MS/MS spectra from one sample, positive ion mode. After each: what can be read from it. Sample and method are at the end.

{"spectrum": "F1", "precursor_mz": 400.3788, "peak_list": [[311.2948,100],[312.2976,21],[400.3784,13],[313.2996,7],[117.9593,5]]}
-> Tentative composition C24H50NO3+. Estimated probability 0.90. Observed at 7.6 min.
Structure candidates for C24H50NO3 [M]+, most likely first: 2-hydroxyethyl-dimethyl-(2-octadecanoyloxyethyl)azanium, CCCCCCCCCCCCCCCCCC(=O)OCC[N+](C)(C)CCO 0.42 | other 0.58
Peaks: m/z 400.3784 C24H50NO3+ (precursor) | m/z 311.2948 C20H39O2+

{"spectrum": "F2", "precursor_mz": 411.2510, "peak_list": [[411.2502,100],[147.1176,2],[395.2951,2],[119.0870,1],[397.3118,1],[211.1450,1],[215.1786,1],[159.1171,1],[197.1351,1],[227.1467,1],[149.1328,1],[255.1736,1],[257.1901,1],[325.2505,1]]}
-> Tentative composition C24H36NaO4+. Observed at 5.8 min.

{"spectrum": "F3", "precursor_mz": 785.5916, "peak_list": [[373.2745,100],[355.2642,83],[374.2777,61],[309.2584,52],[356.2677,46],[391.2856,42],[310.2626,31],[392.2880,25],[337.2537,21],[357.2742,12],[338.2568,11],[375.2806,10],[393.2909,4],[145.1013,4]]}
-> Tentative composition C48H81O8+. Estimated probability 0.58. Observed at 5.8 min.
Peaks: m/z 391.2856 C24H39O4+ | m/z 373.2745 C24H37O3+ | m/z 355.2642 C24H35O2+ | m/z 337.2537 C24H33O+ | m/z 309.2584 C23H33+ | m/z 145.1013 C11H13+

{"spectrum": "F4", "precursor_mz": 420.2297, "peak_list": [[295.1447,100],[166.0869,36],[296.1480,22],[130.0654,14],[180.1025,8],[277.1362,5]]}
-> Tentative composition C25H30N3O3+. Estimated probability 0.61. Observed at 5.2 min.
Peaks: m/z 295.1447 C18H19N2O2+ | m/z 180.1025 C10H14NO2+ | m/z 166.0869 C9H12NO2+ | m/z 130.0654 C9H8N+

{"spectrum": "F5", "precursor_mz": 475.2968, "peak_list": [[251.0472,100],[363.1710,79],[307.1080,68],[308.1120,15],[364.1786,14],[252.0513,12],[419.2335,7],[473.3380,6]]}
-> Composition C28H44O4P+; not identified further. This scan alone may not settle the call. Observed at 8.4 min.

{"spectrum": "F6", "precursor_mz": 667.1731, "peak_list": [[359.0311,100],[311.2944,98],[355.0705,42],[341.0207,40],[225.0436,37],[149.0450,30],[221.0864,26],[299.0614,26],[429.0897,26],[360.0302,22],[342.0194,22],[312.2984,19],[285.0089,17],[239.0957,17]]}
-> No annotation. Observed at 9.5 min.

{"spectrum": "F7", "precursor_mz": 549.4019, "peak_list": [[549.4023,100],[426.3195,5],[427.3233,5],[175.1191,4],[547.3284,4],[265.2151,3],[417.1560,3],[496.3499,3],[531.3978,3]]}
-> Tentative composition C30H53N4O5+. Observed at 4.9 min.

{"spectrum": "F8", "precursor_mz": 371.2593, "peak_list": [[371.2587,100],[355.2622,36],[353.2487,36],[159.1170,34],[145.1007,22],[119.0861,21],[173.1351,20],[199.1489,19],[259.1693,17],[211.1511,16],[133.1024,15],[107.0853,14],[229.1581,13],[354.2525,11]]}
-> Composition C24H35O3+; not identified further. Observed at 5.3 min.

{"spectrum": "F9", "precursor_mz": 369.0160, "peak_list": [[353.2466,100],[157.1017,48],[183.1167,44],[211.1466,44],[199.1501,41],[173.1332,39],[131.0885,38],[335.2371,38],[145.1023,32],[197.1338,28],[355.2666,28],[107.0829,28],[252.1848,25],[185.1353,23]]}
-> Small ions: 157.1017 C12H13+, 145.1023 C11H13+. Observed at 5.3 min.

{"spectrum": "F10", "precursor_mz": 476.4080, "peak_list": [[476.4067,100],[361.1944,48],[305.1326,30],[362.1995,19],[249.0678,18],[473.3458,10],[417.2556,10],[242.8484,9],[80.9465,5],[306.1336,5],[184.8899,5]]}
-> Composition C28H55NNaO3+; not identified further. This ion alone may not settle the call. Observed at 9.3 min.

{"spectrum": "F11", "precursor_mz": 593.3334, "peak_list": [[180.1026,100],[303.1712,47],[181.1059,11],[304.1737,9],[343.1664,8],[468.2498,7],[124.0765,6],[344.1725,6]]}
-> Tentatively Urobilinogen, CCC1=C(C)C(Cc2[nH]c(Cc3[nH]c(CC4NC(=O)C(C)=C4CC)c(C)c3CCC(=O)O)c(CCC(=O)O)c2C)NC1=O (C33H44N4O6, [M+H]+). Class: Tetrapyrroles and derivatives. Estimated probability 0.65. Observed at 5.5 min.
Structure candidates for C33H44N4O6 [M+H]+, most likely first: Urobilinogen, CCC1=C(C)C(Cc2[nH]c(Cc3[nH]c(CC4NC(=O)C(C)=C4CC)c(C)c3CCC(=O)O)c(CCC(=O)O)c2C)NC1=O 0.65 | CCC1=C(C)C(Cc2[nH]c(Cc3[nH]c(CC4NC(=O)C(CC)=C4C)c(C)c3CCC(=O)O)c(CCC(=O)O)c2C)NC1=O 0.06 | other 0.29
Peaks: m/z 468.2498 C26H34N3O5+ | m/z 343.1664 C19H23N2O4+ | m/z 303.1712 C17H23N2O3+ | m/z 180.1026 C10H14NO2+ | m/z 124.0765 C7H10NO+

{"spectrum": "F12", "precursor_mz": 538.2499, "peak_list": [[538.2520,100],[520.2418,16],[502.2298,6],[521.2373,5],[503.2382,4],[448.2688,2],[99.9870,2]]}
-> Tentative composition C30H34F2N3O4+. This scan alone may not settle the call. Estimated probability 0.76. Observed at 5.1 min.
Structure candidates for C30H33F2N3O4 [M+H]+, most likely first: CC(C)(O)c1ccc(CN2CCC(c3ccc4ncc(C5CCC(=O)NC5=O)cc4c3F)C(C)(O)C2)cc1F 0.23 | Cc1cccc(C(F)F)c1Oc1ccc(C(C)(C)O)cc1-c1cn(C)c(=O)c2[nH]c(C(=O)NC(C)(C)C)cc12 0.05 | other 0.72
Peaks: m/z 538.2520 C30H34F2N3O4+ (precursor) | m/z 520.2418 C30H32F2N3O3+ | m/z 503.2382 C30H32FN2O4+ | m/z 502.2298 C30H31FN2O4+• | m/z 448.2688 C29H34F2N2+•

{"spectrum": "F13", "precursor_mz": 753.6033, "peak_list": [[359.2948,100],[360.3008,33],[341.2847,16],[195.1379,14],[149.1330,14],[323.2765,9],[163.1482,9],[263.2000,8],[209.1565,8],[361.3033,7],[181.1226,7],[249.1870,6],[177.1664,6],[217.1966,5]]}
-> Composition C48H81O6+; not identified further. This scan alone may not settle the call. Estimated probability 0.97. Observed at 7.0 min.
Peaks: m/z 359.2948 C24H39O2+ | m/z 341.2847 C24H37O+ | m/z 249.1870 C16H25O2+ | m/z 217.1966 C16H25+ | m/z 195.1379 C12H19O2+ | m/z 181.1226 C11H17O2+ | m/z 163.1482 C12H19+ | m/z 149.1330 C11H17+

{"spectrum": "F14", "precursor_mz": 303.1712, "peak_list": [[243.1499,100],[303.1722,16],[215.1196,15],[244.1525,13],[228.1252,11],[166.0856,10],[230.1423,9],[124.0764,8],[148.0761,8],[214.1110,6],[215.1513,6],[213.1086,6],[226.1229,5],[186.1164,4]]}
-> Tentatively CCC1=C(C)C(=O)NC1=Cc1[nH]c(C)c(CCC(=O)O)c1C or a related isomer (C17H22N2O3, [M+H]+). Estimated probability 0.51. Observed at 4.9 min.
Structure candidates for C17H22N2O3 [M+H]+, most likely first: CCC1=C(C)C(=O)NC1=Cc1[nH]c(C)c(CCC(=O)O)c1C 0.20 | CCC1=C(CC)C(=Cc2[nH]cc(CCC(=O)O)c2C)NC1=O 0.04 | CCC1=C(C)C(=O)NC1=Cc1cc(C)c(CCCC(=O)O)[nH]1 0.03 | other 0.73
Peaks: m/z 303.1722 C17H23N2O3+ (precursor) | m/z 243.1499 C15H19N2O+ | m/z 226.1229 C15H16NO+ | m/z 215.1196 C13H15N2O+ | m/z 148.0761 C9H10NO+ | m/z 124.0764 C7H10NO+

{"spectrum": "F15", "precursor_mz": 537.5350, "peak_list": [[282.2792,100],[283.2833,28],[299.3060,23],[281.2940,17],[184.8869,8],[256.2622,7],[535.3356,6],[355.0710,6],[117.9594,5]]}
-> Tentatively N-[2-(hexadecanoylamino)ethyl]hexadecanamide, CCCCCCCCCCCCCCCC(=O)NCCNC(=O)CCCCCCCCCCCCCCC or a related isomer (C34H68N2O2, [M+H]+). This scan alone may not settle the call. Estimated probability 0.59. Observed at 9.5 min.
Structure candidates for C34H68N2O2 [M+H]+, most likely first: N-[2-(hexadecanoylamino)ethyl]hexadecanamide, CCCCCCCCCCCCCCCC(=O)NCCNC(=O)CCCCCCCCCCCCCCC 0.59 | other 0.41
Peaks: m/z 299.3060 C18H39N2O+ | m/z 282.2792 C18H36NO+

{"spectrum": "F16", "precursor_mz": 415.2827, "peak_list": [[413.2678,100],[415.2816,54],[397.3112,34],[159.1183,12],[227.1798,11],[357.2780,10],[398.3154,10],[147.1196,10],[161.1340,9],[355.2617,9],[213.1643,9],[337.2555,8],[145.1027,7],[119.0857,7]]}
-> Composition C24H40NaO4+; not identified further. Observed at 6.2 min.

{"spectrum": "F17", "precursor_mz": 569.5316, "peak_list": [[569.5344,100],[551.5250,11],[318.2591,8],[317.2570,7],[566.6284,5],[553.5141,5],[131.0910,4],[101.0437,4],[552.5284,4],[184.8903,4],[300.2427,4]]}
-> Tentative composition C39H69O2+. This scan alone may not settle the call. Observed at 8.5 min.

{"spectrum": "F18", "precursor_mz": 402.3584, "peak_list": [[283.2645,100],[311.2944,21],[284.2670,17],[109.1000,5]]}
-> Tentatively 2-hexadecanoyloxyethyl-bis(2-hydroxyethyl)-methylazanium, CCCCCCCCCCCCCCCC(=O)OCC[N+](C)(CCO)CCO or a related isomer (C23H48NO4, [M]+). Estimated probability 0.69. Observed at 6.8 min.
Structure candidates, most likely first: 2-hexadecanoyloxyethyl-bis(2-hydroxyethyl)-methylazanium, CCCCCCCCCCCCCCCC(=O)OCC[N+](C)(CCO)CCO as [M]+ 0.69 | 2-[2-[2-(methylamino)ethoxy]ethoxy]ethyl hexadecanoate, CCCCCCCCCCCCCCCC(=O)OCCOCCOCCNC as [M+H]+ 0.05 | other 0.26
Peaks: m/z 283.2645 C18H35O2+

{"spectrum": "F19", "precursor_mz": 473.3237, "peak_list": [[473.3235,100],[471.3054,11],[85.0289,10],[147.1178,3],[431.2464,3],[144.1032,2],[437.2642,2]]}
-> Tentative composition C27H46NaO5+. Observed at 6.2 min.

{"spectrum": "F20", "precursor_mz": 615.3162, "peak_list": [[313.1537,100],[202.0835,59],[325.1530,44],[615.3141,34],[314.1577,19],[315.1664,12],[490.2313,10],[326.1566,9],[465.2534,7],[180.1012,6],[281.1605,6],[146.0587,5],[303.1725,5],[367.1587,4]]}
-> Likely Urobilinogen, CCC1=C(C)C(Cc2[nH]c(Cc3[nH]c(CC4NC(=O)C(C)=C4CC)c(C)c3CCC(=O)O)c(CCC(=O)O)c2C)NC1=O (C33H44N4O6, [M+Na]+). Estimated probability 0.72. Observed at 5.5 min.
Structure candidates for C33H44N4O6 [M+Na]+, most likely first: Urobilinogen, CCC1=C(C)C(Cc2[nH]c(Cc3[nH]c(CC4NC(=O)C(C)=C4CC)c(C)c3CCC(=O)O)c(CCC(=O)O)c2C)NC1=O 0.72 | CCC1=C(C)C(Cc2[nH]c(Cc3[nH]c(CC4NC(=O)C(CC)=C4C)c(C)c3CCC(=O)O)c(CCC(=O)O)c2C)NC1=O 0.08 | other 0.20
Peaks: m/z 615.3141 C33H44N4NaO6+ (precursor) | m/z 490.2313 C26H33N3NaO5+ | m/z 313.1537 C16H22N2NaO3+ | m/z 281.1605 C11H22N4NaO3+ | m/z 202.0835 C7H12N3O4+ | m/z 146.0587 C7H9NNaO+

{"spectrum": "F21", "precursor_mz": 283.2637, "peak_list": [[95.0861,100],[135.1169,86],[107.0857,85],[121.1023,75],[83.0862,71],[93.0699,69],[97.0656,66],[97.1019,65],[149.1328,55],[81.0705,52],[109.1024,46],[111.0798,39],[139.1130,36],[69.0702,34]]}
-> Likely formula C18H34O2 ([M+H]+, ion C18H35O2+). Estimated probability 0.86. Observed at 7.3 min.
Peaks: m/z 149.1328 C11H17+ | m/z 139.1130 C9H15O+ | m/z 135.1169 C10H15+ | m/z 121.1023 C9H13+ | m/z 109.1024 C8H13+ | m/z 107.0857 C8H11+ | m/z 97.1019 C7H13+ | m/z 97.0656 C6H9O+ | m/z 95.0861 C7H11+ | m/z 93.0699 C7H9+ | m/z 83.0862 C6H11+ | m/z 81.0705 C6H9+ | m/z 69.0702 C5H9+

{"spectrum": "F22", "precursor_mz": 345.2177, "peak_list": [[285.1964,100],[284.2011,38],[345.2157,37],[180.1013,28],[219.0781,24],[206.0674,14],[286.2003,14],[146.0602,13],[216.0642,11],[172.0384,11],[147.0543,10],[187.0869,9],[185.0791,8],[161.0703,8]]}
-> Mass differences fit C2H4O2 to 285.1964. Formula candidates: C20H29N2O3+ (44% of fragment height). Top candidate: [M+H]+ of C20H28N2O3. Under C20H29N2O3+: main product ions: 285.1964 C18H25N2O+, 284.2011 C19H26NO+, 219.0781 C11H11N2O3+, 187.0869 C11H11N2O+, 146.0602 C9H8NO+. Observed at 5.5 min.

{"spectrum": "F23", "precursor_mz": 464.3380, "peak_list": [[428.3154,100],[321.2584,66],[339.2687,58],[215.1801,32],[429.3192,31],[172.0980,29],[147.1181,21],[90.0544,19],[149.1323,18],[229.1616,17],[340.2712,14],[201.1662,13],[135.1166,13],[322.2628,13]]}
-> Composition C27H46NO5+; not identified further. This scan alone may not settle the call. Estimated probability 0.97. Observed at 5.7 min.
Peaks: m/z 339.2687 C24H35O+ | m/z 321.2584 C24H33+ | m/z 215.1801 C16H23+ | m/z 172.0980 C8H14NO3+ | m/z 149.1323 C11H17+ | m/z 147.1181 C11H15+ | m/z 135.1166 C10H15+ | m/z 90.0544 C3H8NO2+

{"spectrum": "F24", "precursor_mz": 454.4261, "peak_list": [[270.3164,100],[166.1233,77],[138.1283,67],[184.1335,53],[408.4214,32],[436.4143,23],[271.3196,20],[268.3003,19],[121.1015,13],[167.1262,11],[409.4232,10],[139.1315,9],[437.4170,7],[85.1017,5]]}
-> Tentatively 10-(octadecylamino)-10-oxodecanoic acid, CCCCCCCCCCCCCCCCCCNC(=O)CCCCCCCCC(=O)O or a related isomer (C28H55NO3, [M+H]+). Estimated probability 0.69. Observed at 9.3 min.
Structure candidates for C28H55NO3 [M+H]+, most likely first: 10-(octadecylamino)-10-oxodecanoic acid, CCCCCCCCCCCCCCCCCCNC(=O)CCCCCCCCC(=O)O 0.69 | other 0.31
Peaks: m/z 408.4214 C27H54NO+ | m/z 270.3164 C18H40N+ | m/z 268.3003 C18H38N+ | m/z 184.1335 C10H18NO2+ | m/z 166.1233 C10H16NO+ | m/z 138.1283 C9H16N+ | m/z 121.1015 C9H13+ | m/z 85.1017 C6H13+

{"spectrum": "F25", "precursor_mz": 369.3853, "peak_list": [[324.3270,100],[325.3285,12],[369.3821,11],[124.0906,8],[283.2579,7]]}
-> [M+H]+ of C23H48N2O; probably Stearamidopropyl dimethylamine, CCCCCCCCCCCCCCCCCC(=O)NCCCN(C)C or a near isomer. Estimated probability 0.81. Observed at 7.3 min.
Structure candidates for C23H48N2O [M+H]+, most likely first: Stearamidopropyl dimethylamine, CCCCCCCCCCCCCCCCCC(=O)NCCCN(C)C 0.81 | other 0.19
Peaks: m/z 369.3821 C23H49N2O+ (precursor) | m/z 324.3270 C21H42NO+

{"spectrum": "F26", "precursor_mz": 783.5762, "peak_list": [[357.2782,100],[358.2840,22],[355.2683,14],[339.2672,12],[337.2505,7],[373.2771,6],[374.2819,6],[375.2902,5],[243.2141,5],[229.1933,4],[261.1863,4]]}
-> Tentative composition C48H79O8+. This scan alone may not settle the call. Observed at 6.2 min.

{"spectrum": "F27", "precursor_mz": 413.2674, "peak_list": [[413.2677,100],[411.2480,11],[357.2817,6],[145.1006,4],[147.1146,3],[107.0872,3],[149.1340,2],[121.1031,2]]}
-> Composition C24H38NaO4+; not identified further. This scan alone may not settle the call. Observed at 5.6 min.

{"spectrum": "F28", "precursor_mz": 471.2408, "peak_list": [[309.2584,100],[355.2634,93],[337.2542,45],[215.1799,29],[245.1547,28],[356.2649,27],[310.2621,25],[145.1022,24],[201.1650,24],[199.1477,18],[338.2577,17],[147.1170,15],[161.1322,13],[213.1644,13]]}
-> Likely formula C24H38O7S ([M+H]+, ion C24H39O7S+). Estimated probability 0.84. Observed at 5.1 min.
Structure candidates for C24H38O7S [M+H]+, most likely first: CC(CCC(=O)O)C1CCC2C3CCC4CC(OS(=O)(=O)O)CCC4(C)C3CC(=O)C12C (in silico) 0.13 | other 0.87
Peaks: m/z 309.2584 C23H33+ | m/z 245.1547 C16H21O2+ | m/z 215.1799 C16H23+ | m/z 213.1644 C16H21+ | m/z 201.1650 C15H21+ | m/z 161.1322 C12H17+ | m/z 147.1170 C11H15+ | m/z 145.1022 C11H13+

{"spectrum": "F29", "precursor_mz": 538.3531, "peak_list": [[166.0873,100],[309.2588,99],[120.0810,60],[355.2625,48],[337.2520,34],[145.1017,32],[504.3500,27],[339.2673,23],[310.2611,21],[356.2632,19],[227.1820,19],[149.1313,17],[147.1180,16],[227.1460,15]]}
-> Tentative composition C33H48NO5+. The call may need more than this one scan. Estimated probability 0.68. Observed at 6.1 min.
Structure candidates for C33H47NO5 [M+H]+, most likely first: CC(CCC(=O)NC(Cc1ccccc1)C(=O)O)C1CCC2C3CCC4CC(=O)CCC4(C)C3CC(O)C12C (in silico) 0.14 | 7-oxophenylalaninolithocholic acid, CC(CCC(=O)NC(Cc1ccccc1)C(=O)O)C1CCC2C3C(=O)CC4CC(O)CCC4(C)C3CCC12C 0.05 | other 0.81
Peaks: m/z 309.2588 C23H33+ | m/z 166.0873 C9H12NO2+ | m/z 147.1180 C11H15+ | m/z 145.1017 C11H13+ | m/z 120.0810 C8H10N+

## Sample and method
Species: Acinonyx jubatus
Instrument: maXis
Sample metadata: material: feces; health: healthy; treatment: pre-transition diet
Data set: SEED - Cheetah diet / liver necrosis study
